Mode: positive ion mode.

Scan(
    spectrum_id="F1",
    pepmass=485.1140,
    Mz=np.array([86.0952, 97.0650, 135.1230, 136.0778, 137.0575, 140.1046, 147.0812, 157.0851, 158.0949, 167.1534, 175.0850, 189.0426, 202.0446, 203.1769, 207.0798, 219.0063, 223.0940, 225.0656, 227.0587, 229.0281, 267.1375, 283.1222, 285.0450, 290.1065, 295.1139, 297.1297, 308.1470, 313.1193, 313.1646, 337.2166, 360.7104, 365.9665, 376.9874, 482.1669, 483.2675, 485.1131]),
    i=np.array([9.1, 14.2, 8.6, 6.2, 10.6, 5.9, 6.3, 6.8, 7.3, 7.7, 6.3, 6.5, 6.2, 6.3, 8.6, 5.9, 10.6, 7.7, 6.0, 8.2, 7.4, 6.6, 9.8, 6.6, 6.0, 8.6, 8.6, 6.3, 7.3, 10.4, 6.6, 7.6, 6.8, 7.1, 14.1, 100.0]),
    assignment=["", "C6H9O+", "", "C5H11FNO2+", "", "C6H15NNaO+", "", "", "", "", "", "", "", "", "", "", "", "", "", "", "", "", "", "", "", "", "", "", "C20H21F2N+•", "", "", "", "", "", "", "C23H21F3N2NaO3S+ (precursor)"]
)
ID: Tentative composition C23H21F3N2NaO3S+. This ion alone may not settle the call. It comes off at 3.2 min.

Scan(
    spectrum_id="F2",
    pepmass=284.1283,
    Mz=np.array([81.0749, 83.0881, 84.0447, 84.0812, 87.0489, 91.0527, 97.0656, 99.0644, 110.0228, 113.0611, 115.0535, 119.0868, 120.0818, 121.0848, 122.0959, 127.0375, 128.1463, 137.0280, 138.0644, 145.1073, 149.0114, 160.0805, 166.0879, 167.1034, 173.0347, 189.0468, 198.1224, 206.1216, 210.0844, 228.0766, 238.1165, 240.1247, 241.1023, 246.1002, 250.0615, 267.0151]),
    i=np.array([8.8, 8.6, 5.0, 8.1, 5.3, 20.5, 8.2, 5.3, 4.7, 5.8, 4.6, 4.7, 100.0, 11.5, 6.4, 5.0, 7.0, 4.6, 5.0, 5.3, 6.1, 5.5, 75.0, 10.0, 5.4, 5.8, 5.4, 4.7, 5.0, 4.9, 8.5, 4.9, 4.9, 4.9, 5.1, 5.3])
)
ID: Likely O=C(Cc1ccccc1)NC(Cc1ccccc1)C(=O)O (C17H17NO3, [M+H]+). It comes off at 3.2 min.

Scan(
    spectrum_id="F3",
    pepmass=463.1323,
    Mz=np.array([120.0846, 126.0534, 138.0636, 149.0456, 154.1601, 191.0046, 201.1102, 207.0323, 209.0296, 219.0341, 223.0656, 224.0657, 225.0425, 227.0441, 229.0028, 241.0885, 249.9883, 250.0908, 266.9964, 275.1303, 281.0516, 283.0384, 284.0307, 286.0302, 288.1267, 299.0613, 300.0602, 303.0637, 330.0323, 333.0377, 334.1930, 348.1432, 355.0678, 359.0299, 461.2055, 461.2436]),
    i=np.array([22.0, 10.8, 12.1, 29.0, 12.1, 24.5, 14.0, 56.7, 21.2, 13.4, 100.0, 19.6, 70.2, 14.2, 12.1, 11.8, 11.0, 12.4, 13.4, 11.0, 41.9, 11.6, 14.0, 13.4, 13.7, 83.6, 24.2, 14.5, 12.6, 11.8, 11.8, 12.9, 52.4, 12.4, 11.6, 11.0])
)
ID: Low-mass fragments fit 154.1601 C10H20N+. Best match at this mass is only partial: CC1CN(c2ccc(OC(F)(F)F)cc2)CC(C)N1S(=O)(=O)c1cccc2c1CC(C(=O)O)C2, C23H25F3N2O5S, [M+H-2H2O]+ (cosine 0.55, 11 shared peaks). It comes off at 3.4 min.

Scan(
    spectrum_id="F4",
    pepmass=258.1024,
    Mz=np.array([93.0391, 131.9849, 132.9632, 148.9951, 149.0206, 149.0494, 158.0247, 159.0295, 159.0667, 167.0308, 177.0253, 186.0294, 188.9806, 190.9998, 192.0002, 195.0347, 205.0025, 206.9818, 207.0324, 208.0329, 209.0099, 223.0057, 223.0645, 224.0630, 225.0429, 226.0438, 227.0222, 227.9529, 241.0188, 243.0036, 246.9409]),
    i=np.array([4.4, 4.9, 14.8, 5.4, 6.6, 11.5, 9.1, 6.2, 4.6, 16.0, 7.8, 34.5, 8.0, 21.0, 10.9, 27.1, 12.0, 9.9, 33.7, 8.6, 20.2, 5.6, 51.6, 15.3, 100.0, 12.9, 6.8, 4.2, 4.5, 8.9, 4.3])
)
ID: Likely siloxane background ion. It comes off at 3.8 min.

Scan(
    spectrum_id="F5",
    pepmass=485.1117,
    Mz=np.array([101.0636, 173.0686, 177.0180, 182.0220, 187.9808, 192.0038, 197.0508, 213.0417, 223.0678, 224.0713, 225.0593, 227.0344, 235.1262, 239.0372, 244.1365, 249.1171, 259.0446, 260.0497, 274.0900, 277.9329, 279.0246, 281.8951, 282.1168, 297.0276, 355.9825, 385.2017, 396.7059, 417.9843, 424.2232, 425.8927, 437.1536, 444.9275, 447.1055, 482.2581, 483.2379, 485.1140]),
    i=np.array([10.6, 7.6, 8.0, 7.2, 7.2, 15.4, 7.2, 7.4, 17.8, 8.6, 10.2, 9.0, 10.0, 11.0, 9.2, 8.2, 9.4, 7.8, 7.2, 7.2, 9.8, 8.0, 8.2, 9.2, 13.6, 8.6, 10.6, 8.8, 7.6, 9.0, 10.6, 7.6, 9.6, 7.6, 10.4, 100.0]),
    assignment=["", "C8H10N2NaO+", "", "", "", "C8H2F3NNa+", "", "", "", "", "C11H13O3S+", "", "", "", "", "C12H16F2N2Na+", "", "", "", "", "", "", "C14H20NO3S+", "", "", "", "", "", "", "", "", "", "", "", "", "C23H21F3N2NaO3S+ (precursor)"]
)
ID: Tentative composition C23H21F3N2NaO3S+. This ion alone may not settle the call. It comes off at 4.1 min.

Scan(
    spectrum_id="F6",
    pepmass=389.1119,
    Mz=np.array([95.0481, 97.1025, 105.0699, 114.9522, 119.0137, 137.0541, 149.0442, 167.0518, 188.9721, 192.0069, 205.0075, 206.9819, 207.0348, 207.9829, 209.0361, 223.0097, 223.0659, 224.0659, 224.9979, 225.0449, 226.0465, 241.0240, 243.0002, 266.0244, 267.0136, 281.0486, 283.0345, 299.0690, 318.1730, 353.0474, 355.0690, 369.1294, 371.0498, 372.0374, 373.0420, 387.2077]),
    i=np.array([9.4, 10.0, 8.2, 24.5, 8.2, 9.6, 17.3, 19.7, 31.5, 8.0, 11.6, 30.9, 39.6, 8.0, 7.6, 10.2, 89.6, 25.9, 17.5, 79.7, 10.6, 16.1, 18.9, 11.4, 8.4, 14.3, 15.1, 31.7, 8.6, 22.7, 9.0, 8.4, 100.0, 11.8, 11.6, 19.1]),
    assignment=["", "", "C8H9+", "", "", "", "", "C6H9F2O3+", "", "", "", "", "", "", "", "", "C14H8FN2+ (C6H8F2O3 lost)", "", "", "C13H6FN2O+ (C7H10F2O2 lost)", "", "C10H4F3N2O2+ (C10H12O lost)", "", "", "", "C16H8FNO3+•", "C12H6F3N2O3+ (C8H10 lost)", "C18H10F3O+ (C2H6N2O2 lost)", "", "", "C19H10F3N2O2+ (CH6O lost)", "", "", "", "", ""]
)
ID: Tentative composition C20H16F3N2O3+. It comes off at 4.8 min.
Chance of each structure for C20H17F3N2O4 [M+H-H2O]+: floctafenine, O=C(OCC(O)CO)c1ccccc1Nc1ccnc2c(C(F)(F)F)cccc12 0.26 | not listed 0.74

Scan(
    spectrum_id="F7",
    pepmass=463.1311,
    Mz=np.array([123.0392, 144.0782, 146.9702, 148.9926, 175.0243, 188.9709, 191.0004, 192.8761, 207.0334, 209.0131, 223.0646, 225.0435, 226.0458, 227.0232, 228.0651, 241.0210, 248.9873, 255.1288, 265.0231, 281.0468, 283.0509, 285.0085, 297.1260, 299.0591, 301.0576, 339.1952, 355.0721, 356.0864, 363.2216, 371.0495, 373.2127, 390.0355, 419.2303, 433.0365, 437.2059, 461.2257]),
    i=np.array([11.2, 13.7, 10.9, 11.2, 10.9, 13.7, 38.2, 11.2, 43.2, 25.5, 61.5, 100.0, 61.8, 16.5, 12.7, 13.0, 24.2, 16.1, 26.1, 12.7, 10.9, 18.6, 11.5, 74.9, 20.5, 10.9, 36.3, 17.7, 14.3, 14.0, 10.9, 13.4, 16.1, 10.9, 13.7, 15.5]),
    assignment=["C3H8FN2S+", "", "", "", "C4H9F2O3S+", "", "C7H4F3NS+•", "", "", "C7H6F3NOS+•", "", "", "C14H6F2N+", "", "", "", "", "C16H16FN2+", "", "C11H12F3O3S+ (C12H10N2 lost)", "", "C12H6F3NO2S+•", "", "", "", "", "", "", "", "", "", "", "", "", "", ""]
)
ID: Tentative composition C23H22F3N2O3S+. It comes off at 4.8 min.

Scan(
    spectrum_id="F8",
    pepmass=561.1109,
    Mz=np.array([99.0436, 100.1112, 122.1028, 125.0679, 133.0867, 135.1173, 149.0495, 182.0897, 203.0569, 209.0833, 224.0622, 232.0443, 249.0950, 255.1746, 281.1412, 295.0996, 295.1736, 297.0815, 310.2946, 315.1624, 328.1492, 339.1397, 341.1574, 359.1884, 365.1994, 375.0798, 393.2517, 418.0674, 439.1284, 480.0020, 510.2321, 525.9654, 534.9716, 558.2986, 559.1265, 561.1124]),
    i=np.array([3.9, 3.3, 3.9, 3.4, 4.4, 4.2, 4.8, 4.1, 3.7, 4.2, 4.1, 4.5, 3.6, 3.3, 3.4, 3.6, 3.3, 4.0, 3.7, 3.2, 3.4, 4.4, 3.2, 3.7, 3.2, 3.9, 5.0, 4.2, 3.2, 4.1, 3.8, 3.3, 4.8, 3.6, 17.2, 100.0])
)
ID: Low-mass fragments fit 135.1173 C10H15+, 133.0867 C6H13O3+. Often a marker: 133.0867 (polyethylene glycol unit); isomers are possible. It comes off at 5.6 min.

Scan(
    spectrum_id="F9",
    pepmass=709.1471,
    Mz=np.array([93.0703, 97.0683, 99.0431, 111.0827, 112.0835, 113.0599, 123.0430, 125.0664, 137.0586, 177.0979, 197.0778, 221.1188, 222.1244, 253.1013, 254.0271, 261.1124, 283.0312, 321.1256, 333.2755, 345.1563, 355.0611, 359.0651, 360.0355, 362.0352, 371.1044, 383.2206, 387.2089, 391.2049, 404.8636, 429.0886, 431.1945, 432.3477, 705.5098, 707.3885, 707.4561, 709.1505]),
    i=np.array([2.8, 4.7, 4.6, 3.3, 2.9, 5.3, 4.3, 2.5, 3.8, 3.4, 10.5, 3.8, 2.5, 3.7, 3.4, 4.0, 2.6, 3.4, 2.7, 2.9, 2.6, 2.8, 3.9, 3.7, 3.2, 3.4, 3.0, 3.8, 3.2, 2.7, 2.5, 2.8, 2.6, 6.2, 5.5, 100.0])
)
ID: Low-mass fragments fit 93.0703 C7H9+. It comes off at 7.5 min.

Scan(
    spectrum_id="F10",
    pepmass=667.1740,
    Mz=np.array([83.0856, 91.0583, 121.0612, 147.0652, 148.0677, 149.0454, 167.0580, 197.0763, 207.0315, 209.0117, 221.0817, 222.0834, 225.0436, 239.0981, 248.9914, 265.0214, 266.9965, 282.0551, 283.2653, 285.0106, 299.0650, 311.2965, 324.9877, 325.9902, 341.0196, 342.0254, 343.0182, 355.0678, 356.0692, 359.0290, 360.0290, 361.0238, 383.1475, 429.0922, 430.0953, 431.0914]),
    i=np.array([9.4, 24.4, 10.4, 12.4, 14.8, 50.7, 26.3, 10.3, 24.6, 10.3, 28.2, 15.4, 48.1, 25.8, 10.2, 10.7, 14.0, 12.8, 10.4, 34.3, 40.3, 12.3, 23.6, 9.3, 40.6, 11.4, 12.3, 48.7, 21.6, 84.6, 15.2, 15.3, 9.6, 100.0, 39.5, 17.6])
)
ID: Likely siloxane background ion. It comes off at 8.3 min.

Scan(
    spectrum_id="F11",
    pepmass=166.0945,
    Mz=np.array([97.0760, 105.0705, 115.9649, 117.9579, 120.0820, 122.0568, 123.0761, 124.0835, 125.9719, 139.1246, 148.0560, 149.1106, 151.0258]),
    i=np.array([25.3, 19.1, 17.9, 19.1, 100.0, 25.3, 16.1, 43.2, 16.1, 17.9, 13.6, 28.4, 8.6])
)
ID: Precursor loses C2H2O to 124.0835. Low-mass fragments fit 97.0760 C5H9N2+. It comes off at 8.6 min.

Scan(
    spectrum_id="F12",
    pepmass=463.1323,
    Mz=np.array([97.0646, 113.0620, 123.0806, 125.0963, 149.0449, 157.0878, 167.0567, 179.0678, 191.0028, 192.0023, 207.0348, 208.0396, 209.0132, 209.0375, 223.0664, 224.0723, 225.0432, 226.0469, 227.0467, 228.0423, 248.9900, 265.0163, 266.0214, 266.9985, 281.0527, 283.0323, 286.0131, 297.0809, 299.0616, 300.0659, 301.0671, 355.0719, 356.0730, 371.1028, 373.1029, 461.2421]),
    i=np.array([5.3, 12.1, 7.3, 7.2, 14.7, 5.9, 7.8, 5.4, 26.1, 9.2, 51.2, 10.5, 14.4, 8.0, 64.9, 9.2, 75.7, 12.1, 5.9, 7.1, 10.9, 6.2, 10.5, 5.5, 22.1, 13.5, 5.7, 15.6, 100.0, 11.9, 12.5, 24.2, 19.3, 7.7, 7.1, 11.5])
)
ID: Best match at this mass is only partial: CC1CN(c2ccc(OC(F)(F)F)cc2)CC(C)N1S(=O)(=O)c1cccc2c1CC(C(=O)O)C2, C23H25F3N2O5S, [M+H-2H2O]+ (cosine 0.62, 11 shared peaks). It comes off at 9.5 min.

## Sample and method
Organism: Paraeggerthella hongkongensis
Mass spectrometer: maXis
Preparation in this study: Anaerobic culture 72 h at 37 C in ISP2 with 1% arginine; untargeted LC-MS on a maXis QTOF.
Medium: ISP2 with 1% arginine
Setting: anaerobic, 37 C
Strain: RC22A
Method: maXis
Time: 72 h
Study: UCSF E lenta cultures of 30 isolates
